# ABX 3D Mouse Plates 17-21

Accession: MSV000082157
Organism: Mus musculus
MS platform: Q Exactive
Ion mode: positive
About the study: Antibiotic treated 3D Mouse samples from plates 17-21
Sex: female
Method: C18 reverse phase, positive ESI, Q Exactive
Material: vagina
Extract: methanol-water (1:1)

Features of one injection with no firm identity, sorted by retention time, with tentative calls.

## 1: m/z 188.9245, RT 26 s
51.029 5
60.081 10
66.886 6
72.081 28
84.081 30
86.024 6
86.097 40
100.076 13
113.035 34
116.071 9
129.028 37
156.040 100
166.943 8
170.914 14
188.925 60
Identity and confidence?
Losses from the precursor: H2O to 170.914. Formula: undetermined. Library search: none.

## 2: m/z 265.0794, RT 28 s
70.065 5 C4H8N+
84.081 10 C5H10N+
138.063 6
139.036 9 C2H7N2O5+
144.014 6
149.032 100 C5H6N2NaO2+
157.054 6
181.100 6
221.240 6
246.201 6
265.080 79 C10H14N2NaO5+ precursor
Best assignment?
[M+Na]+ of C10H14N2O5; probably Thymidine, Cc1cn(C2CC(O)C(CO)O2)c(=O)[nH]c1=O or a near isomer. Likely class: Pyrimidine nucleosides.
Possible structures for C10H14N2O5 [M+Na]+ (probability): Thymidine, Cc1cn(C2CC(O)C(CO)O2)c(=O)[nH]c1=O 47%; Cc1cn(C2OCC(O)C2CO)c(=O)nc1O 4%; none of these 49%

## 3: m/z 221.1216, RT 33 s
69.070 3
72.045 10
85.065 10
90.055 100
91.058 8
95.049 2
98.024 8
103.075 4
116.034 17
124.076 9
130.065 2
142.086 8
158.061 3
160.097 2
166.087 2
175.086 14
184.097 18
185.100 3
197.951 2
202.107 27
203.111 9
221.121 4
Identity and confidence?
Likely pantothenic acid, CC(C)(CO)C(O)C(=O)NCCC(=O)O (C9H17NO5, [M+H]+). The selected precursor is its M+1 isotope peak.

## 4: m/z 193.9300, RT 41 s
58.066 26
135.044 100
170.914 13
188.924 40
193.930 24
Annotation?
Reads as inorganic or metal-containing ion. A better scan would help confirm this.

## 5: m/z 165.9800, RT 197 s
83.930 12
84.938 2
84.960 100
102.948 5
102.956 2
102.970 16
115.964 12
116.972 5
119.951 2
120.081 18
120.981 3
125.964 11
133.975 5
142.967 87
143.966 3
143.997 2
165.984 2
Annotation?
Reads as inorganic or metal-containing ion.

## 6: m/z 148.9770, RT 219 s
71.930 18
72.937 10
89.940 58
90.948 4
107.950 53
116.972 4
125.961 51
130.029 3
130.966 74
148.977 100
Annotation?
Reads as inorganic or metal-containing ion.

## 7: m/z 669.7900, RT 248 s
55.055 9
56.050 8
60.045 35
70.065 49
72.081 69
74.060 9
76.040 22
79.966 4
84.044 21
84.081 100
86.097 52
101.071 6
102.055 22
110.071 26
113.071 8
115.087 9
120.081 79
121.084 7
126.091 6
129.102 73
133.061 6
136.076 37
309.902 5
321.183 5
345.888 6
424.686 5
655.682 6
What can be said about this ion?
Small ions: 136.076 C8H10NO+, 129.102 C6H13N2O+, 126.091 C7H12NO+, 120.081 C8H10N+, 115.087 C5H11N2O+, 113.071 C5H9N2O+, 110.071 C5H8N3+, 102.055 C4H8NO2+, 101.071 C4H9N2O+, 86.097 C5H12N+, 84.081 C5H10N+, 84.044 C4H6NO+, 76.040 C2H6NO2+, 74.060 C3H8NO+, 72.081 C4H10N+, 70.065 C4H8N+, 60.045 C2H6NO+, 56.050 C3H6N+, 55.055 C4H7+. Often a marker: 136.076 (tyrosine immonium), 120.081 (phenylalanine immonium), 110.071 (histidine immonium); isomers are possible. Formula: undetermined. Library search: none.

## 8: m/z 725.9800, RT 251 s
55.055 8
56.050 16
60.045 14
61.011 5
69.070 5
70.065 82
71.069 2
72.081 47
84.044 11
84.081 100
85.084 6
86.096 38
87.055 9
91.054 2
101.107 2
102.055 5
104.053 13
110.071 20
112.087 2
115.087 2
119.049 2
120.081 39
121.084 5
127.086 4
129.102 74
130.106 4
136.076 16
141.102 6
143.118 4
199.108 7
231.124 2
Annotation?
Small ions: 141.102 C7H13N2O+, 136.076 C8H10NO+, 129.102 C6H13N2O+, 120.081 C8H10N+, 110.071 C5H8N3+, 102.055 C4H8NO2+, 87.055 C3H7N2O+, 86.096 C5H12N+, 84.081 C5H10N+, 84.044 C4H6NO+, 72.081 C4H10N+, 70.065 C4H8N+, 60.045 C2H6NO+, 56.050 C3H6N+, 55.055 C4H7+. Often a marker: 136.076 (tyrosine immonium), 120.081 (phenylalanine immonium), 110.071 (histidine immonium); isomers are possible. Formula: undetermined. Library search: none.
